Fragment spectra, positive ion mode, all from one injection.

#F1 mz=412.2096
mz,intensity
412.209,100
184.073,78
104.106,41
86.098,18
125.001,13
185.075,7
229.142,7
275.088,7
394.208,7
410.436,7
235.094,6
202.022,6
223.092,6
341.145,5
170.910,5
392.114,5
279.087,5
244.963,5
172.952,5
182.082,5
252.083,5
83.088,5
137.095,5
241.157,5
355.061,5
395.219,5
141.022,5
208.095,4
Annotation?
Best ion formula, uncertain: C17H35NO8P+. tR 3.1 min.
Candidates for C17H34NO8P [M+H]+, with the chance of each: CCCCCC(=O)OCC(COP(=O)([O-])OCC[N+](C)(C)C)OC(=O)CC: 0.05 | CCCCCCC(=O)OCC(COP(=O)([O-])OCC[N+](C)(C)C)OC(C)=O (in silico): 0.05 | other: 0.90
Peak formulas, by exact mass: 182.082 = C9H12NO3+ | 184.073 = C5H15NO4P+ | 241.157 = C10H26O4P+ | 412.209 = C17H35NO8P+ (precursor)

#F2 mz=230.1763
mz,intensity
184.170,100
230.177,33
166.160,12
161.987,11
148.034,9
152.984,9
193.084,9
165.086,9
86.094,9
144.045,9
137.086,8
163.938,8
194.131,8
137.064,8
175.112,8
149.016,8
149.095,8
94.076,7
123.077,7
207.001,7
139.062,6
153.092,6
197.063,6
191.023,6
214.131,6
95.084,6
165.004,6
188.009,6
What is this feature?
Ion C12H24NO3+, likely [M+H]+ of C12H23NO3; structure open. Class: Carboxylic acids and derivatives. A better scan would help confirm this. tR 3.1 min.
Peak formulas, by exact mass: 153.092 = C9H13O2+ (C3H11NO lost) | 166.160 = C11H20N+ (CH2O2 + H2O lost) | 184.170 = C11H22NO+ (CH2O2 lost) | 230.177 = C12H24NO3+ (precursor)

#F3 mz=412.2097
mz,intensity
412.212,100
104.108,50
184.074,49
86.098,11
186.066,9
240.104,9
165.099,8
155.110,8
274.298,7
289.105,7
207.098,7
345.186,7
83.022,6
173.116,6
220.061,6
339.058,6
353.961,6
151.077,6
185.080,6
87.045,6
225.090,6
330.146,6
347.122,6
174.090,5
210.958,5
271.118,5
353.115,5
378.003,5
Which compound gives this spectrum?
Ion C17H35NO8P+, likely [M+H]+ of C17H34NO8P; structure open. Class: Glycerophospholipids. tR 3.1 min.
Candidates for C17H34NO8P [M+H]+, with the chance of each: CCCCCC(=O)OC(COC(=O)CC)COP(=O)([O-])OCC[N+](C)(C)C: 0.08 | CCCCCC(=O)OCC(COP(=O)([O-])OCC[N+](C)(C)C)OC(=O)CC: 0.07 | CCCCCCC(=O)OCC(COP(=O)([O-])OCC[N+](C)(C)C)OC(C)=O (in silico): 0.06 | other: 0.79
Peak formulas, by exact mass: 104.108 = C5H14NO+ | 184.074 = C5H15NO4P+ | 185.080 = C9H13O4+ | 220.061 = C11H10NO4+ | 225.090 = C8H18O5P+ | 289.105 = C9H22O8P+ | 330.146 = C15H25NO5P+ (C2H10O3 lost) | 412.212 = C17H35NO8P+ (precursor)

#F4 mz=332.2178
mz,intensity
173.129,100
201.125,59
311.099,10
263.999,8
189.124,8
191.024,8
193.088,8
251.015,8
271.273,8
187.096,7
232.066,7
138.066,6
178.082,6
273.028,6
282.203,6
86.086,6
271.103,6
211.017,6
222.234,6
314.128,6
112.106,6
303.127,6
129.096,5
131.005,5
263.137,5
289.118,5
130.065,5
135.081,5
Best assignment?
Best ion formula, uncertain: C15H30N3O5+. tR 3.1 min.
Candidates for C15H29N3O5 [M+H]+, with the chance of each: Thr-Val-Leu, CC(C)CC(NC(=O)C(NC(=O)C(N)C(C)O)C(C)C)C(=O)O: 0.21 | Ser-Leu-Leu, CC(C)CC(NC(=O)C(CC(C)C)NC(=O)C(N)CO)C(=O)O: 0.07 | Ser-Ile-Ile, CCC(C)C(NC(=O)C(NC(=O)C(N)CO)C(C)CC)C(=O)O: 0.07 | Ser-Ile-Leu, CCC(C)C(NC(=O)C(N)CO)C(=O)NC(CC(C)C)C(=O)O: 0.05 | Ser-Leu-Ile, CCC(C)C(NC(=O)C(CC(C)C)NC(=O)C(N)CO)C(=O)O: 0.04 | other: 0.56
Peak formulas, by exact mass: 130.065 = C9H8N+ | 135.081 = C9H11O+ | 138.066 = C6H8N3O+ | 173.129 = C8H17N2O2+ | 178.082 = C5H12N3O4+ | 187.096 = C9H15O4+ | 189.124 = C8H17N2O3+ | 282.203 = C11H28N3O5+ (C4H2 lost)

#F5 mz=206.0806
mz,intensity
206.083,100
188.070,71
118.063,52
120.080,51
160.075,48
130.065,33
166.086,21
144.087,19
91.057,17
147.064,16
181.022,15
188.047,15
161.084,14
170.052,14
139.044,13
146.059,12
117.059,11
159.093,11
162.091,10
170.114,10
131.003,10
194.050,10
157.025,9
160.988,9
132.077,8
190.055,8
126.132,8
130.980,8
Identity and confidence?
Best ion formula, uncertain: C11H12NO3+. tR 3.1 min.

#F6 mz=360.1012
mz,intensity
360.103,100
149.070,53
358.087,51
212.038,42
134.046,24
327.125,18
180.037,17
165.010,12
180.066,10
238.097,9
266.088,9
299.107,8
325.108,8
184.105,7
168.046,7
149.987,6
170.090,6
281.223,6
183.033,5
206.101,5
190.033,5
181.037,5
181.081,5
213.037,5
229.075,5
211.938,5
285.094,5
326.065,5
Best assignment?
Tentatively Omeprazole sulfide 5-carboxylic acid, COc1ccc2nc(SCc3ncc(C(=O)O)c(OC)c3C)[nH]c2c1 (C17H17N3O4S, [M+H]+). tR 3.2 min.

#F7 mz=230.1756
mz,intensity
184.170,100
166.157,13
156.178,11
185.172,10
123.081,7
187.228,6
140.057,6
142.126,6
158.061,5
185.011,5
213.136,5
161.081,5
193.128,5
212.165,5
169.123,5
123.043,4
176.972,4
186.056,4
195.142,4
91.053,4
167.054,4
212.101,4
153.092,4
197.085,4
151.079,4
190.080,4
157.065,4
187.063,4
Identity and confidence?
Ion C12H24NO3+, likely [M+H]+ of C12H23NO3; structure open. Class: Carboxylic acids and derivatives. tR 3.2 min.
Peak formulas, by exact mass: 91.053 = C7H7+ | 123.043 = C7H7O2+ | 123.081 = C8H11O+ | 169.123 = C10H17O2+ (C2H7NO lost) | 184.170 = C11H22NO+ (CH2O2 lost) | 212.165 = C12H22NO2+ (H2O lost)

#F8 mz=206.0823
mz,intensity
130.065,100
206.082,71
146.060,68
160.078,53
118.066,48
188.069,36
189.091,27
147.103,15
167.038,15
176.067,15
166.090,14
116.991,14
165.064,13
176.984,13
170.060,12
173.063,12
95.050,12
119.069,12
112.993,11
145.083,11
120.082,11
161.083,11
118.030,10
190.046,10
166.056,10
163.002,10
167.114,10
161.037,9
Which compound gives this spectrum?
Ion formula C11H12NO3+; adduct and structure open. A better scan would help confirm this. tR 3.2 min.

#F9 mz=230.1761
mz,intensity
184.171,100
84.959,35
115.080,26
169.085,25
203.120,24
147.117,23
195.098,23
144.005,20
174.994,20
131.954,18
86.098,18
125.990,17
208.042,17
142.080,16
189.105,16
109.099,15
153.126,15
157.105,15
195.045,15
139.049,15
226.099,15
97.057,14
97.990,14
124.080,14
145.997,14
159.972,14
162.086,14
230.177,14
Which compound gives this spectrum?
Ion formula C12H24NO3+; adduct and structure open. A better scan would help confirm this. Much of the strong signal is not assigned to this ion. tR 3.2 min.

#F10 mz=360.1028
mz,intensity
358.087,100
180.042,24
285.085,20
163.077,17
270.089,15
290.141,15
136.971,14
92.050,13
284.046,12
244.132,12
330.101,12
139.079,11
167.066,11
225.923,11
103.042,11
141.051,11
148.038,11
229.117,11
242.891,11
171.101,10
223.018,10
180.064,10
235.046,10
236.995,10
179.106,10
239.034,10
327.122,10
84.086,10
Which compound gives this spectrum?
Best ion formula, uncertain: C17H18N3O4S+. A better scan would help confirm this. tR 3.2 min.

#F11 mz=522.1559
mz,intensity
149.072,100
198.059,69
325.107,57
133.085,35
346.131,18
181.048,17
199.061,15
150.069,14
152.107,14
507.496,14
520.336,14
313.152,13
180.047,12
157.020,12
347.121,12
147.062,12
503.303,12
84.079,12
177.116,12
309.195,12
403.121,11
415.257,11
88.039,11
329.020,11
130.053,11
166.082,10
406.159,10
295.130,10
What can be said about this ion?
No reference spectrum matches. No confident formula. By mass alone: 152.107 C9H14NO+, 88.039 C3H6NO2+. tR 3.2 min.

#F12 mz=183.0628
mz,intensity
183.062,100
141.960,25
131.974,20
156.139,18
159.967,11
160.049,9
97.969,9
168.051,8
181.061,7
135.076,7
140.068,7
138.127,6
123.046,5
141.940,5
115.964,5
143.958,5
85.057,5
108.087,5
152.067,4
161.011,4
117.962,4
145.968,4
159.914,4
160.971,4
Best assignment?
Reads as inorganic or metal-containing ion. A better scan would help confirm this. tR 3.2 min.

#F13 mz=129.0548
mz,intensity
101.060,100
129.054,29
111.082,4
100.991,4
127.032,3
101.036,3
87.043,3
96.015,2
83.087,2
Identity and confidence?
Ion formula C6H9O3+; adduct and structure open. A better scan would help confirm this. tR 3.2 min.
Peak formulas, by exact mass: 101.060 = C5H9O2+ (CO lost) | 129.054 = C6H9O3+ (precursor)

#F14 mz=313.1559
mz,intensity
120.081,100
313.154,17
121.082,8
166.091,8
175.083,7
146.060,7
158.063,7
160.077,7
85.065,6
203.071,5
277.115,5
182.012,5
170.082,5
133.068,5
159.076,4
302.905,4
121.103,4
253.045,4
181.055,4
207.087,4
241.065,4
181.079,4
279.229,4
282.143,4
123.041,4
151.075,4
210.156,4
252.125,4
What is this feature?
Tentatively Phe-Phe, NC(Cc1ccccc1)C(=O)NC(Cc1ccccc1)C(=O)O or a related isomer (C18H20N2O3, [M+H]+). tR 3.2 min.
Candidates for C18H20N2O3 [M+H]+, with the chance of each: Phe-Phe, NC(Cc1ccccc1)C(=O)NC(Cc1ccccc1)C(=O)O: 0.56 | other: 0.44
Peak formulas, by exact mass: 85.065 = C5H9O+ | 120.081 = C8H10N+ | 146.060 = C9H8NO+ | 159.076 = C6H11N2O3+ | 160.077 = C10H10NO+ | 170.082 = C8H12NO3+ | 203.071 = C12H11O3+ | 313.154 = C18H21N2O3+ (precursor)

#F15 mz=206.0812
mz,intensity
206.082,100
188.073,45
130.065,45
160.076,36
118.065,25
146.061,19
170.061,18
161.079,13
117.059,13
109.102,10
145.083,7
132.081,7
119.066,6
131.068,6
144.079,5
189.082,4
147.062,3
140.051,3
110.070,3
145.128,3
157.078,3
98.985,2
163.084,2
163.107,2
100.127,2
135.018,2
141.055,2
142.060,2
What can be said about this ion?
Ion formula C11H12NO3+; adduct and structure open. Class: Indoles and derivatives. A better scan would help confirm this. tR 3.3 min.
Peak formulas, by exact mass: 118.065 = C8H8N+ (C3H4O3 lost) | 130.065 = C9H8N+ (C2H4O3 lost) | 132.081 = C9H10N+ (C2H2O3 lost) | 141.055 = C7H9O3+ (C4H3N lost) | 146.061 = C9H8NO+ (C2H4O2 lost) | 160.076 = C10H10NO+ (CH2O2 lost) | 170.061 = C11H8NO+ (2 H2O lost) | 206.082 = C11H12NO3+ (precursor)

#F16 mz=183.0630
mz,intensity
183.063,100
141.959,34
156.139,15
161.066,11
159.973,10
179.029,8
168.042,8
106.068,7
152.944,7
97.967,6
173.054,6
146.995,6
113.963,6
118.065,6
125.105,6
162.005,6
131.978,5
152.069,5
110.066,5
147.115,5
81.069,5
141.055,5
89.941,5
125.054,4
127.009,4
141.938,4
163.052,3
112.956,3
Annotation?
Reads as inorganic or metal-containing ion. A better scan would help confirm this. tR 3.3 min.

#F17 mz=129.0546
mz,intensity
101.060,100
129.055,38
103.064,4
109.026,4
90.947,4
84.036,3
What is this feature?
Ion C6H9O3+, likely [M+H]+ of C6H8O3; structure open. tR 3.3 min.
Candidates for C6H8O3 [M+H]+, with the chance of each: Furaneol, CC1=C(O)C(=O)C(C)O1: 0.34 | other: 0.66
Peak formulas, by exact mass: 101.060 = C5H9O2+ (CO lost) | 129.055 = C6H9O3+ (precursor)

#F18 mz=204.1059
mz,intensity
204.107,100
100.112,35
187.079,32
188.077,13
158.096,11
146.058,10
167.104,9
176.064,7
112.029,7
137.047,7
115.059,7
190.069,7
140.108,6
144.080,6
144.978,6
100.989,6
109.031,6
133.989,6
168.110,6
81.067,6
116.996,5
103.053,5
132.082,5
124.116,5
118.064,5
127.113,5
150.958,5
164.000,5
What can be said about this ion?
Best ion formula, uncertain: C9H18NO2S+. tR 3.3 min.

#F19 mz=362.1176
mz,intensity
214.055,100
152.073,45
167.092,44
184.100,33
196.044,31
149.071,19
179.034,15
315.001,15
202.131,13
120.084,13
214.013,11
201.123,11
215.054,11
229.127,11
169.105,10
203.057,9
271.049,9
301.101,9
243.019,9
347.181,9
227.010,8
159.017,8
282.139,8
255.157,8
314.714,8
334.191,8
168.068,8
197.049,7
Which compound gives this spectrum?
Ion formula C17H20N3O4S+; adduct and structure open. tR 3.3 min.

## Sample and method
Species: Homo sapiens
MS platform: maXis 4G
Preparation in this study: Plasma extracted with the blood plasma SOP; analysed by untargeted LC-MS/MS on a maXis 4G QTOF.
Clinical group: healthy
Material: blood plasma
Project: Nobel twin study blood plasma
